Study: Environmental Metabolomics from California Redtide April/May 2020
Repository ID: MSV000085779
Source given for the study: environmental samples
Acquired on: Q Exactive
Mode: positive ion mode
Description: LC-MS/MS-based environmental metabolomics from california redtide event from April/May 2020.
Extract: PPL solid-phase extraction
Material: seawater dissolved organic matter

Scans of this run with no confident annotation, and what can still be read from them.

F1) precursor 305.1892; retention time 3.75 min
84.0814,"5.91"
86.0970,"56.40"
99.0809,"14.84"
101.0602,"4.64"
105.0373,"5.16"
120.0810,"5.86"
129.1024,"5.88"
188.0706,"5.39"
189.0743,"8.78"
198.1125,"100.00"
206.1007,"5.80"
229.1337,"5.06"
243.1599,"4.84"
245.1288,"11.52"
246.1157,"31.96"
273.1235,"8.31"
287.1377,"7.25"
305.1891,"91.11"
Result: Mass differences fit C3H9N to 246.1157. Small ions: 129.1024 C6H13N2O+, 99.0809 C6H11O+, 86.0970 C5H12N+, 84.0814 C5H10N+. Commonly read as 86.0970 (leucine or isoleucine immonium), though other structures fit. Formula candidates: C14H29N2O3S+ (62% of fragment height). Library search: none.

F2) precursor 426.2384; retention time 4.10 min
84.0814,"3.72" C5H10N+
86.0970,"10.10" C5H12N+
104.0531,"2.51"
120.0810,"11.25" C8H10N+
129.1023,"3.38" C6H13N2O+
134.0964,"2.42" C9H12N+
136.0758,"7.32" C8H10NO+
162.0913,"9.53" C10H12NO+
166.0863,"2.89" C9H12NO2+
167.0813,"2.67" C8H11N2O2+
180.1019,"5.25" C10H14NO2+
249.1594,"2.42" C14H21N2O2+
262.1914,"20.08" C15H24N3O+
263.1753,"8.81" C15H23N2O2+
308.1968,"4.87" C16H26N3O3+
380.2334,"2.75" C23H30N3O2+ loss of CH2O2
382.2488,"16.43" C23H32N3O2+ loss of CO2
426.2390,"100.00" C24H32N3O4+ precursor
Result: Tentative composition C24H32N3O4+. This spectrum alone may not be enough to confirm it. Estimated probability 0.67.
Possible structures for C24H31N3O4 [M+H]+ (probability): Phe-Leu-Phe, CC(C)CC(NC(=O)C(N)Cc1ccccc1)C(=O)NC(Cc1ccccc1)C(=O)O: 0.15; Leu-Phe-Phe, CC(C)CC(N)C(=O)NC(Cc1ccccc1)C(=O)NC(Cc1ccccc1)C(=O)O: 0.09; Phe-Phe-Leu, CC(C)CC(NC(=O)C(Cc1ccccc1)NC(=O)C(N)Cc1ccccc1)C(=O)O: 0.03; none of these: 0.73

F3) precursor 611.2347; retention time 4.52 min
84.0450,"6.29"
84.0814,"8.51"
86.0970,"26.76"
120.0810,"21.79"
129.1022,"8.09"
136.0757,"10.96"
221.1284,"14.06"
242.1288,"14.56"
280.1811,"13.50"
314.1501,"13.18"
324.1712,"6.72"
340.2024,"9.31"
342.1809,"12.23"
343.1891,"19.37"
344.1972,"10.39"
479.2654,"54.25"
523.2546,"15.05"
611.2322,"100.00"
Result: Small ions: 136.0757 C8H10NO+, 129.1022 C6H13N2O+, 120.0810 C8H10N+, 86.0970 C5H12N+. Commonly read as 136.0757 (tyrosine immonium), 120.0810 (phenylalanine immonium), 86.0970 (leucine or isoleucine immonium), though other structures fit. Formula candidates: C30H35N4O10+ (86% of fragment height). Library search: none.

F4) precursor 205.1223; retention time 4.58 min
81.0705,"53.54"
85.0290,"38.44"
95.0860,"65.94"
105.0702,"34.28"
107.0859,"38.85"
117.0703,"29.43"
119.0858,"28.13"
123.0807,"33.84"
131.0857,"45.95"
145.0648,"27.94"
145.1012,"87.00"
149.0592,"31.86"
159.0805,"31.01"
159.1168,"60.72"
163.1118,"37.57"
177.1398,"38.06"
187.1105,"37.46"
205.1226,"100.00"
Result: Mass differences fit C2H2O to 163.1118, CH2O2 to 159.1168, C2H6O to 159.0805, C4H8 to 149.0592. Small ions: 163.1118 C11H15O+, 159.1168 C12H15+, 123.0807 C8H11O+, 119.0858 C9H11+, 117.0703 C9H9+, 107.0859 C8H11+, 105.0702 C8H9+, 95.0860 C7H11+, 85.0290 C4H5O2+. Formula: undetermined. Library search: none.

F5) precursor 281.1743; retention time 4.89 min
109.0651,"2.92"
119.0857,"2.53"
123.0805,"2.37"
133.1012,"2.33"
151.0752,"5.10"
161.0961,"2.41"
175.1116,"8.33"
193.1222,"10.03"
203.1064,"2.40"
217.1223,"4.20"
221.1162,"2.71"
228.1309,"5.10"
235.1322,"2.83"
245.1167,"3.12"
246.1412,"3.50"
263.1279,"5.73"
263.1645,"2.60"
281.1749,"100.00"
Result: Mass differences fit H2O to 263.1645, C2H6O to 235.1322. Small ions: 123.0805 C8H11O+, 119.0857 C9H11+, 109.0651 C7H9O+. Formula: undetermined. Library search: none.

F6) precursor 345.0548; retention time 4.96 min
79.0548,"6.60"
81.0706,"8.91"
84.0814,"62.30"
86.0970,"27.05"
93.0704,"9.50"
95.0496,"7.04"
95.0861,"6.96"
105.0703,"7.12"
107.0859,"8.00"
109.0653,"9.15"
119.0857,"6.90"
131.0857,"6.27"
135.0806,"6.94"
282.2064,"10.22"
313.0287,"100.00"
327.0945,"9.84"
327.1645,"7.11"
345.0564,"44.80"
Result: Mass differences fit CH4O to 313.0287. Small ions: 135.0806 C9H11O+, 119.0857 C9H11+, 109.0653 C7H9O+, 107.0859 C8H11+, 105.0703 C8H9+, 95.0861 C7H11+, 95.0496 C6H7O+, 93.0704 C7H9+, 86.0970 C5H12N+. Commonly read as 86.0970 (leucine or isoleucine immonium), though other structures fit. Formula: undetermined. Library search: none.

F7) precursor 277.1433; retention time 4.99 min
86.0970,"4.48"
87.0446,"100.00" C4H7O2+
94.0656,"8.17"
95.0496,"4.69" C6H7O+
95.0860,"5.85" C7H11+
105.0550,"21.61" C4H9O3+
122.0602,"37.35"
124.0759,"16.09"
138.0913,"40.94"
151.0755,"6.11" C9H11O2+
155.0703,"11.72" C8H11O3+
161.0957,"4.60" C11H13O+
173.0812,"7.54" C8H13O4+
232.1332,"9.55"
235.1319,"4.94"
245.1288,"13.06"
259.1372,"7.09"
260.1278,"9.77"
Result: Tentative composition C16H21O4+. Estimated probability 0.80.

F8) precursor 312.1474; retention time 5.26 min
81.0705,"22.20" C6H9+
107.0860,"4.89" C8H11+
108.0117,"6.58" C2H6NO2S+
109.1016,"6.21" C8H13+
123.1171,"17.86" C9H15+
126.0221,"100.00" C2H8NO3S+
133.1014,"4.66"
141.1274,"5.05" C9H17O+
186.1488,"5.93" C10H20NO2+
249.1122,"4.99"
259.1331,"6.43"
276.1272,"8.17" C12H22NO4S+ loss of 2 H2O
277.1075,"7.95"
277.1436,"11.57"
294.1370,"10.52" C12H24NO5S+ loss of H2O
295.1178,"7.59"
295.1541,"9.66"
312.1486,"8.74" C12H26NO6S+ precursor
Result: Likely formula C12H25NO6S ([M+H]+, ion C12H26NO6S+). Class: Fatty Acyls. Estimated probability 0.89.

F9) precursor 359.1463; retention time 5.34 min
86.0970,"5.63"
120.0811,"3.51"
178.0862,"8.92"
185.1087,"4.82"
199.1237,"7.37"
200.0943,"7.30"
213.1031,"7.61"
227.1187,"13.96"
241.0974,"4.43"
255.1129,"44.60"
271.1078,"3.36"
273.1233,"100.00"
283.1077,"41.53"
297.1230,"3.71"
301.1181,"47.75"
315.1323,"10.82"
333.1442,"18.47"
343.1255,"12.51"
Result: Reads as metal adduct ion. Estimated probability 0.50.

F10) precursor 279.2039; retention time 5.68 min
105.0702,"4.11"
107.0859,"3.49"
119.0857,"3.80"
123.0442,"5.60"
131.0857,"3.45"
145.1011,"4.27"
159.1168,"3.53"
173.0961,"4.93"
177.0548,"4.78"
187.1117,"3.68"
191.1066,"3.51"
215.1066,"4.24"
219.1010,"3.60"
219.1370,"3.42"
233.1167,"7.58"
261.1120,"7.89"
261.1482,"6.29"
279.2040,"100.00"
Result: Composition C14H28N2NaO2+; not identified further. This ion alone may not settle the call.

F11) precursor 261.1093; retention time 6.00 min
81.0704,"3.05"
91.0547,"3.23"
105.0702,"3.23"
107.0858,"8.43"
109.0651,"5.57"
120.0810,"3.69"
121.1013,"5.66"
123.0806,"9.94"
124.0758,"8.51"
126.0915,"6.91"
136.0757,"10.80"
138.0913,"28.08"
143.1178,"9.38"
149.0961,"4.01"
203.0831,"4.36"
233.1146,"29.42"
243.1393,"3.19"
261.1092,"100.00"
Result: Mass differences fit CO to 233.1146. Formula candidates: C11H13N6O2+ (83% of fragment height). Assuming C11H13N6O2+: fragments: 233.1146 C10H13N6O+, 138.0913 C8H12NO+, 136.0757 C8H10NO+, 124.0758 C7H10NO+, 120.0810 C8H10N+, 109.0651 C7H9O+, 91.0547 C7H7+, 81.0704 C6H9+. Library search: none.

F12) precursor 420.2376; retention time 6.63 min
76.0400,"30.57" C2H6NO2+
81.0705,"31.32" C6H9+
91.0548,"100.00" C7H7+
93.0704,"30.47" C7H9+
105.0703,"40.33" C8H9+
107.0859,"51.32" C8H11+
117.0700,"30.81" C9H9+
119.0858,"32.96" C9H11+
120.0811,"35.72" C8H10N+
129.0701,"32.76" C10H9+
131.0857,"61.87"
133.1013,"29.66"
135.0805,"51.51" C9H11O+
161.0960,"32.28" C11H13O+
206.1177,"37.79" C12H16NO2+
349.2278,"37.23"
367.2375,"30.42"
402.2300,"67.87"
Result: Likely formula C23H33NO6 ([M+H]+, ion C23H34NO6+). Estimated probability 0.83.

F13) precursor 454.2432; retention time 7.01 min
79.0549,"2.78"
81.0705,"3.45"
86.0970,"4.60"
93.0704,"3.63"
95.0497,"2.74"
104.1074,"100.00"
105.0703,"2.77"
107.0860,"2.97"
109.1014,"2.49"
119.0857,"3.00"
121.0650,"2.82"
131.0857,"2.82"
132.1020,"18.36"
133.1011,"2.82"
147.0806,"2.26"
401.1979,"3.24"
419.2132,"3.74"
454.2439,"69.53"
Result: Small ions: 132.1020 C6H14NO2+, 104.1074 C5H14NO+. Commonly read as 104.1074 (choline), though other structures fit. Formula candidates: C23H36NO8+ (84% of fragment height). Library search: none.

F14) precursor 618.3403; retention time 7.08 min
86.0970,"10.22" C5H12N+
104.1074,"100.00" C5H14NO+
125.0000,"7.12" C2H6O4P+
184.0734,"12.90" C5H15NO4P+
240.0997,"2.18"
258.1101,"29.08" C8H21NO6P+
600.3321,"3.59"
618.3486,"2.54"
Result: Likely formula C30H52NO10P ([M+H]+, ion C30H53NO10P+). Class: Glycerophospholipids. Estimated probability 0.71.

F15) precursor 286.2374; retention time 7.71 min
82.0657,"1.27" C5H8N+
87.0684,"1.23"
88.0762,"4.02" C4H10NO+
100.0761,"1.30" C5H10NO+
112.0760,"8.91" C6H10NO+
143.0943,"2.86"
158.0810,"1.41" C7H12NO3+
194.0494,"4.68"
199.1930,"1.36"
200.2008,"7.19" C12H26NO+ loss of C4H6O2
223.1325,"1.86"
228.1958,"3.26" C13H26NO2+ loss of C3H6O
233.1537,"1.52"
240.1958,"15.62" C14H26NO2+ loss of C2H6O
250.1121,"8.33"
251.1641,"2.54"
271.2141,"17.87"
286.2375,"100.00" C16H32NO3+ precursor
Result: Tentative composition C16H32NO3+. Estimated probability 0.75.

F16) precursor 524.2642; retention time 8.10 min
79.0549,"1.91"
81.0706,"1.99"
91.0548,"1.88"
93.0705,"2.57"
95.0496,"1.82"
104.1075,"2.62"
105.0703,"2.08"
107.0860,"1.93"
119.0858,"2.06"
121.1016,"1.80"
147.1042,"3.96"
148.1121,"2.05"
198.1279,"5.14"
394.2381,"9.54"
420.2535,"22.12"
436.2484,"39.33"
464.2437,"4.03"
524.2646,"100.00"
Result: Mass differences fit C2H4O2 to 464.2437. Formula candidates: C30H38NO7+ (89% of fragment height). Assuming C30H38NO7+: main product ions: 464.2437 C28H34NO5+, 436.2484 C27H34NO4+, 420.2535 C27H34NO3+, 394.2381 C25H32NO3+, 198.1279 C14H16N+, 148.1121 C10H14N+, 119.0858 C9H11+, 107.0860 C8H11+, 105.0703 C8H9+, 104.1075 C5H14NO+, 95.0496 C6H7O+, 93.0705 C7H9+, 91.0548 C7H7+, 81.0706 C6H9+, 79.0549 C6H7+. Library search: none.

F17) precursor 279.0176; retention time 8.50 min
81.0704,"5.48" C6H9+
105.0702,"5.33" C8H9+
107.0858,"5.40" C8H11+
131.0857,"5.31"
144.0808,"17.35"
159.1169,"5.43"
197.1326,"8.67"
199.0245,"20.01" C9H11OS2+ loss of CH4O2S
216.0273,"25.73" C9H12O2S2+•
217.9888,"8.62"
225.1272,"9.29"
230.9602,"13.99" C8H7O2S3+ loss of C2H8O
233.0121,"18.42" C9H13OS3+ loss of CH2O2
243.1378,"7.77"
245.9836,"100.00" C9H10O2S3+•
261.0070,"18.05" C10H13O2S3+ loss of H2O
261.1483,"7.64"
279.0176,"77.93" C10H15O3S3+ precursor
Result: Likely formula C10H14O3S3 ([M+H]+, ion C10H15O3S3+). Estimated probability 0.75.

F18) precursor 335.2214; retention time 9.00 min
81.0706,"48.06" C6H9+
93.0704,"34.20" C7H9+
95.0497,"32.50" C6H7O+
95.0861,"42.11" C7H11+
105.0703,"33.54" C8H9+
107.0860,"43.16" C8H11+
109.0651,"29.13" C7H9O+
109.1016,"35.53" C8H13+
119.0857,"39.39" C9H11+
121.1015,"29.13"
131.0856,"29.56"
133.1014,"37.96"
135.0807,"28.28" C9H11O+
145.1013,"31.41"
159.1169,"28.71" C12H15+
299.2007,"31.75"
317.2113,"40.51"
335.2211,"100.00" C18H32NaO4+ precursor
Result: Tentative composition C18H32NaO4+. Estimated probability 0.64.

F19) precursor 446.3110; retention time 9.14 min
86.0970,"3.65"
104.1074,"100.00" C5H14NO+
132.1020,"20.64" C6H14NO2+
446.3112,"80.86" C23H44NO7+ precursor
Result: Tentative composition C23H44NO7+. Estimated probability 0.51.

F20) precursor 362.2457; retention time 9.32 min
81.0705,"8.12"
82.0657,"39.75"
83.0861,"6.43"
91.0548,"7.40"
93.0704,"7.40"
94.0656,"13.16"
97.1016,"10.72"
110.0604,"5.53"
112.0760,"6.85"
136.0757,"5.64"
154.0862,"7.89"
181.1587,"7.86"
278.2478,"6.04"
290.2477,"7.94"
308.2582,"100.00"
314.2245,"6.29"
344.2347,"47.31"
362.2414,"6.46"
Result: Mass differences fit H2O to 344.2347. Small ions: 154.0862 C8H12NO2+, 136.0757 C8H10NO+, 112.0760 C6H10NO+, 110.0604 C6H8NO+, 97.1016 C7H13+, 94.0656 C6H8N+, 93.0704 C7H9+, 91.0548 C7H7+, 83.0861 C6H11+, 82.0657 C5H8N+. Formula: undetermined. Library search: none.

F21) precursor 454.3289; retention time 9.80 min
81.0705,"2.82"
86.0970,"9.73" C5H12N+
93.0705,"2.46"
95.0861,"3.17"
104.1074,"100.00" C5H14NO+
125.0000,"5.52" C2H6O4P+
184.0733,"12.88" C5H15NO4P+
299.2577,"2.24"
313.2648,"6.49"
454.3295,"18.93" C22H49NO6P+ precursor
Result: Probably LPC O-14:0, C22H48NO6P, as [M+H]+. Estimated probability 0.73.

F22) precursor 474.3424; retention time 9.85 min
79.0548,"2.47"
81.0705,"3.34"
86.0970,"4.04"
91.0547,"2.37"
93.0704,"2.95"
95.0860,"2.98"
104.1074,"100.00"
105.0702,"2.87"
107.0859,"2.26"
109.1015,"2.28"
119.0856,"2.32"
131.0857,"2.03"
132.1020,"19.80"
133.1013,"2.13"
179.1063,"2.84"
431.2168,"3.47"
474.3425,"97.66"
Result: Formula candidates: C25H48NO7+ (96% of fragment height). Assuming C25H48NO7+: assigned ions: 132.1020 C6H14NO2+, 104.1074 C5H14NO+, 86.0970 C5H12N+. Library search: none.

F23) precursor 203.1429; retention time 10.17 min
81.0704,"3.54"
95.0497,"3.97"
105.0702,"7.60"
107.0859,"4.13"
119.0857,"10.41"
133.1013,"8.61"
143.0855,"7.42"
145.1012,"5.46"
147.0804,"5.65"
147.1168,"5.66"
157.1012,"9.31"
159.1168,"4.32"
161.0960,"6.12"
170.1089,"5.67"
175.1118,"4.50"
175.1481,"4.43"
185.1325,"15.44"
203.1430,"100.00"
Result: Mass differences fit H2O to 185.1325, C3H6 to 161.0960, C2H6O to 157.1012, C4H8 to 147.0804. Small ions: 159.1168 C12H15+, 157.1012 C12H13+, 147.1168 C11H15+, 143.0855 C11H11+, 119.0857 C9H11+, 107.0859 C8H11+, 105.0702 C8H9+, 95.0497 C6H7O+, 81.0704 C6H9+. Formula: undetermined. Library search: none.

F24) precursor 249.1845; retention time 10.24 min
119.0857,"1.30"
133.1013,"1.29"
137.0597,"10.17" C8H9O2+
175.1117,"3.43" C12H15O+ loss of C4H10O
189.1273,"1.32"
193.1223,"63.18" C12H17O2+ loss of C4H8
221.1898,"1.91"
249.1847,"100.00" C16H25O2+ precursor
Result: Likely 3',5'-Bis(tert-butyl)-4'-hydroxyacetophenone, CC(=O)c1cc(C(C)(C)C)c(O)c(C(C)(C)C)c1 (C16H24O2, [M+H]+). Estimated probability 0.83.
Possible structures for C16H24O2 [M+H]+ (probability): 3',5'-Bis(tert-butyl)-4'-hydroxyacetophenone, CC(=O)c1cc(C(C)(C)C)c(O)c(C(C)(C)C)c1: 0.83; 1-(3,5-dibutyl-4-hydroxyphenyl)ethanone, CCCCc1cc(C(C)=O)cc(CCCC)c1O: 0.04; none of these: 0.13

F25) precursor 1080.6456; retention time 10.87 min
81.0706,"16.67" C6H9+
93.0705,"23.21" C7H9+
95.0497,"18.75" C6H7O+
107.0861,"17.08" C8H11+
113.0603,"20.14" C6H9O2+
119.0859,"19.29" C9H11+
121.0652,"20.19" C8H9O+
145.1016,"18.24"
147.0806,"30.91" C10H11O+
149.0963,"23.45" C10H13O+
159.1169,"16.42" C12H15+
161.0963,"19.75" C11H13O+
165.0914,"38.16" C10H13O2+
189.0920,"18.64" C12H13O2+
207.1023,"19.82" C12H15O3+
227.1430,"16.76" C16H19O+
265.1436,"100.00" C15H21O4+
273.1473,"30.76"
Result: Tentative composition C57H94NO18+. Estimated probability 0.63.
